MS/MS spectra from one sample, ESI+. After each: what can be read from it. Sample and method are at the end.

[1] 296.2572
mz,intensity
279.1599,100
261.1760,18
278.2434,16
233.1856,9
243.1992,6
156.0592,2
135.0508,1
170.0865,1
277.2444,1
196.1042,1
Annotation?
The ion is C18H34NO2+. A better scan would help confirm this. Much of the strong signal is not assigned to this ion. Retention time: 7.3 min.

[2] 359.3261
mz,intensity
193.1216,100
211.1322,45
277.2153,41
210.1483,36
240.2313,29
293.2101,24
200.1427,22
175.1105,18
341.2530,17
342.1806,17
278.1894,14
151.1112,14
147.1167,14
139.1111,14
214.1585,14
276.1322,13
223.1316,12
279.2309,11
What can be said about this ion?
By mass alone: 147.1167 C11H15+. Retention time: 8.2 min.

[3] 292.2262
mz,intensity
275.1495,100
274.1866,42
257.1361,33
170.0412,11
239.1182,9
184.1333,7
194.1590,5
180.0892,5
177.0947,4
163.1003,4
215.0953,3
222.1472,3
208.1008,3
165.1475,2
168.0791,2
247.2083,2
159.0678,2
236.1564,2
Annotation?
The ion is C18H30NO2+. A better scan would help confirm this. Much of the strong signal is not assigned to this ion. Retention time: 7.0 min.

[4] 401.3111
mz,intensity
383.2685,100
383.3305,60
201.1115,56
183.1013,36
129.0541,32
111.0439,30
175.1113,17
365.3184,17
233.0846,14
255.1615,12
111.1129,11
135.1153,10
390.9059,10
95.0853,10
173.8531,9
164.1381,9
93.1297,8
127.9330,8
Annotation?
By mass alone: 111.0439 C6H7O2+, 95.0853 C7H11+. Retention time: 8.0 min.

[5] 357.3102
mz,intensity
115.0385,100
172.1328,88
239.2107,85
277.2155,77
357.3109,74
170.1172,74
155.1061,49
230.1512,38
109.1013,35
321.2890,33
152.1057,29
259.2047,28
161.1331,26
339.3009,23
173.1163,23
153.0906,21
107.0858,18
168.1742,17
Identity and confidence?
Formula candidates: C20H41N2O3+, score 0.82. The first would be C20H40N2O3 as [M+H]+. Under C20H41N2O3+: fragments: 339.3009 C20H39N2O2+, 321.2890 C20H37N2O+, 239.2107 C14H27N2O+, 173.1163 C9H17O3+, 172.1328 C9H18NO2+, 170.1172 C9H16NO2+, 168.1742 C11H22N+, 155.1061 C9H15O2+, 153.0906 C9H13O2+, 152.1057 C9H14NO+, 115.0385 C5H7O3+, 109.1013 C8H13+, 107.0858 C8H11+. Precursor loses H2O to 339.3009, 2 H2O to 321.2890. Retention time: 7.8 min.

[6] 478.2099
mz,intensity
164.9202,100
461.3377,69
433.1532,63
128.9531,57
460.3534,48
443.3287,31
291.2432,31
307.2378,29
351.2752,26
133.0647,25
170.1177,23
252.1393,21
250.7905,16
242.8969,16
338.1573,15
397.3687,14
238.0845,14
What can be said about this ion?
Precursor loses C2H7N to 433.1532. By mass alone: 170.1177 C9H16NO2+. Retention time: 7.9 min.

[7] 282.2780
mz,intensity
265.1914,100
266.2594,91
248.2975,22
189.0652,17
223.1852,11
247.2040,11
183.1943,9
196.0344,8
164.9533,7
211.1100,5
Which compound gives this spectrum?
Best ion formula, uncertain: C18H36NO+. Much of the strong signal is not assigned to this ion. Retention time: 7.9 min.

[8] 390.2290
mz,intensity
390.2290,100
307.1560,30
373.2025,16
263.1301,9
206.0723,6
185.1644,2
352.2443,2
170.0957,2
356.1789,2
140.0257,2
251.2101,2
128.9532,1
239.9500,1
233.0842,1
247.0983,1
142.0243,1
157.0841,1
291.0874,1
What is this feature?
Formula candidates: C22H33ClN3O+, score 0.68. The first would be C22H32ClN3O as [M+H]+. Under C22H33ClN3O+: peaks explained: 373.2025 C22H30ClN2O+, 307.1560 C17H24ClN2O+, 263.1301 C15H20ClN2+, 251.2101 C15H27N2O+, 206.0723 C12H13ClN+, 185.1644 C10H21N2O+, 170.0957 C12H12N+, 140.0257 C7H7ClN+. Precursor loses NH3 to 373.2025. Retention time: 7.9 min.

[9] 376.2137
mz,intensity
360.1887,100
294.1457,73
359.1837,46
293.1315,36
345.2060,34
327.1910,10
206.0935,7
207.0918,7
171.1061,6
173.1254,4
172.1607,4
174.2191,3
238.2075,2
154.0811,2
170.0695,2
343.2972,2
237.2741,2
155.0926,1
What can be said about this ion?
Best ion formula, uncertain: C21H31ClN3O+. A better scan would help confirm this. Retention time: 6.9 min.

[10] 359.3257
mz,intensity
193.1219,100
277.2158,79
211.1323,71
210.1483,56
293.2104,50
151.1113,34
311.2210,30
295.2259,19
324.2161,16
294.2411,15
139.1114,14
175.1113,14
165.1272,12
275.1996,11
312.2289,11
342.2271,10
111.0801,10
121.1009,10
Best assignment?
By mass alone: 151.1113 C10H15O+, 139.1114 C9H15O+, 121.1009 C9H13+, 111.0801 C7H11O+. Retention time: 7.1 min.

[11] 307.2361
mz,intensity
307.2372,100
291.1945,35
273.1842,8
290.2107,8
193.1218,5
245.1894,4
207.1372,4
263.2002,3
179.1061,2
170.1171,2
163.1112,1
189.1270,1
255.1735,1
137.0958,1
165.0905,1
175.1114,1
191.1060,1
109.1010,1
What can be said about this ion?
The ion is C18H31N2O2+. A better scan would help confirm this. Retention time: 6.7 min.

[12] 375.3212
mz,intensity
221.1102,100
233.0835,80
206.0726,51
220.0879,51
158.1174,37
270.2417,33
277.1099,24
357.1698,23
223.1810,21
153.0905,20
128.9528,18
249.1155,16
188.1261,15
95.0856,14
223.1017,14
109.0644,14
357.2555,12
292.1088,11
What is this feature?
By mass alone: 158.1174 C8H16NO2+, 109.0644 C7H9O+, 95.0856 C7H11+. Retention time: 7.8 min.

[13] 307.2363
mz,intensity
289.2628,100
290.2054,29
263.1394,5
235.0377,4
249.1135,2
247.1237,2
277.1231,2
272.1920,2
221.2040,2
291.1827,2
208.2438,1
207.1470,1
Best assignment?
Best ion formula, uncertain: C18H31N2O2+. Retention time: 6.8 min.

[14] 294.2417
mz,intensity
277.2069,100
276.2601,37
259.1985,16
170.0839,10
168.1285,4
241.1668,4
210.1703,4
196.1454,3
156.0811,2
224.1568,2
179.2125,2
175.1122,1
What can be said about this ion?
The ion is C18H32NO2+. A better scan would help confirm this. Much of the strong signal is not assigned to this ion. Retention time: 7.6 min.

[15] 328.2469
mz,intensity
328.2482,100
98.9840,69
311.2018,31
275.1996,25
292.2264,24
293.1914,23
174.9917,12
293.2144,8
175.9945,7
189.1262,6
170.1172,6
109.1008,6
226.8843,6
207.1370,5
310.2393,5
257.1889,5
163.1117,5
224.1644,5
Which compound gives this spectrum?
Best ion formula, uncertain: C18H34NO4+. Another ion of the same compound would help confirm this. Retention time: 7.8 min.

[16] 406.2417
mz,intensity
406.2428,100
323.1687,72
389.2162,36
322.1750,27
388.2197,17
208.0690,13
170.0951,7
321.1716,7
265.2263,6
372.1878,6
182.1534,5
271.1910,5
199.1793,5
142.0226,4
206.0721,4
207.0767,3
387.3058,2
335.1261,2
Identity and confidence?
Precursor loses NH3 to 389.2162. Retention time: 7.7 min.

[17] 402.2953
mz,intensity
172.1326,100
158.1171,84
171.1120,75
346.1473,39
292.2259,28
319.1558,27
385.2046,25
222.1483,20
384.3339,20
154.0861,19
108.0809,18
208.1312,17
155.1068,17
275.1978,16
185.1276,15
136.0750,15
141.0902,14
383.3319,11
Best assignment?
By mass alone: 158.1171 C8H16NO2+, 155.1068 C9H15O2+, 154.0861 C8H12NO2+, 108.0809 C7H10N+. Retention time: 6.9 min.

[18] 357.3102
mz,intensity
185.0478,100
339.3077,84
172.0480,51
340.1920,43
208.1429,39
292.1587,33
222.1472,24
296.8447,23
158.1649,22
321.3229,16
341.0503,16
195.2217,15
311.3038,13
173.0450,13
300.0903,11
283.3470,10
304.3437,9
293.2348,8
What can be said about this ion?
Best ion formula, uncertain: C20H41N2O3+. A better scan would help confirm this. Much of the strong signal is not assigned to this ion. Retention time: 6.8 min.

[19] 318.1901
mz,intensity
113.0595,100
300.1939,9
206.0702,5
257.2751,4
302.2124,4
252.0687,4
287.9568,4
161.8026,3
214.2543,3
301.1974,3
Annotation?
Best ion formula, uncertain: C15H28NO6+. A better scan would help confirm this. Retention time: 7.3 min.
Fragment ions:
  113.0595 C6H9O2+

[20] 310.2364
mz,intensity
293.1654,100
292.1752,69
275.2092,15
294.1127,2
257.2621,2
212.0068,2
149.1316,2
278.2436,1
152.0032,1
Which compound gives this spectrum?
Best ion formula, uncertain: C18H32NO3+. Another ion of the same compound would help confirm this. Much of the strong signal is not assigned to this ion. Retention time: 7.4 min.

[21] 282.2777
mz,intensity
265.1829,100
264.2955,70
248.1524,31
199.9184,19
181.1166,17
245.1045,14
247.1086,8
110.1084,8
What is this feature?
Best ion formula, uncertain: C18H36NO+. Much of the strong signal is not assigned to this ion. Retention time: 6.8 min.

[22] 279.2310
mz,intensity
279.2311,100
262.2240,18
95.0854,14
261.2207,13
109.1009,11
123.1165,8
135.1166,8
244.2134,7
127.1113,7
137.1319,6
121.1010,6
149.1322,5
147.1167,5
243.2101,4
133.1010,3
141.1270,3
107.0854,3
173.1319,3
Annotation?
The ion is C18H31O2+. Class: Fatty Acyls. Retention time: 8.0 min.
Fragment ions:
  95.0854 C7H11+
  107.0854 C8H11+
  109.1009 C8H13+
  121.1010 C9H13+
  123.1165 C9H15+
  127.1113 C8H15O+
  133.1010 C10H13+
  135.1166 C10H15+
  137.1319 C10H17+
  141.1270 C9H17O+
  147.1167 C11H15+
  149.1322 C11H17+
  243.2101 C18H27+
  261.2207 C18H29O+
  279.2311 precursor

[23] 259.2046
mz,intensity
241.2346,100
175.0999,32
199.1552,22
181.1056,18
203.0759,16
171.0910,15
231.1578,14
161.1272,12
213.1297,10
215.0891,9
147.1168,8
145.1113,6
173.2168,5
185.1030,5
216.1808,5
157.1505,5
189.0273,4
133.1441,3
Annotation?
Best ion formula, uncertain: C18H27O+. A better scan would help confirm this. Much of the strong signal is not assigned to this ion. Retention time: 7.5 min.

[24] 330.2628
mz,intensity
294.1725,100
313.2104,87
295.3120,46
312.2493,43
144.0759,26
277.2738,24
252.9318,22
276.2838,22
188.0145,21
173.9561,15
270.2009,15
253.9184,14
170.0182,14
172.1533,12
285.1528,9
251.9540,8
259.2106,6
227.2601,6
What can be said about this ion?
Best ion formula, uncertain: C18H36NO4+. Much of the strong signal is not assigned to this ion. Retention time: 7.8 min.

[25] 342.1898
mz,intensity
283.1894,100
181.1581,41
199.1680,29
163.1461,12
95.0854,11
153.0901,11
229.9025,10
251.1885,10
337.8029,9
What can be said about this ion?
Best ion formula, uncertain: C17H28NO6+. A better scan would help confirm this. Retention time: 7.2 min.
Fragment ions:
  95.0854 C7H11+
  153.0901 C9H13O2+
  181.1581 C12H21O+
  199.1680 C12H23O2+
  283.1894 C16H27O4+

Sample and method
Organism or sample type: Mus musculus
MS platform: LTQ Orbitrap Velos
Method: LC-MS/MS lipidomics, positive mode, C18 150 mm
Extract: MPLEx chloroform/methanol, lipid phase
Material: brain cortex
Strain: C57BL/6J
Time: 6 days
Treatment: wild-type West Nile virus
Title: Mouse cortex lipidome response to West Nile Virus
